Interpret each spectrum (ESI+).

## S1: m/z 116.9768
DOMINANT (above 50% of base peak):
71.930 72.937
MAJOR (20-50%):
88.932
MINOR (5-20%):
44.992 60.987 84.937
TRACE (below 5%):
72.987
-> Likely inorganic or metal-containing ion. Estimated probability 0.80.

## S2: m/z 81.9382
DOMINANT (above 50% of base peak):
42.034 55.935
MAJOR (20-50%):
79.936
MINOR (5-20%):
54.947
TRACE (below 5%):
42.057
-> Likely inorganic or metal-containing ion. Estimated probability 0.80.

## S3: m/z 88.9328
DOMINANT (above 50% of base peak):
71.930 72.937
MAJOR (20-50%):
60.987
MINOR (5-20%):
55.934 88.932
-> Likely inorganic or metal-containing ion. Estimated probability 0.80.

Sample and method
Sample origin: Homo sapiens
Acquired on: 6545 Q-TOF LC/MS
Sample metadata: dose: 25 uL injection
Data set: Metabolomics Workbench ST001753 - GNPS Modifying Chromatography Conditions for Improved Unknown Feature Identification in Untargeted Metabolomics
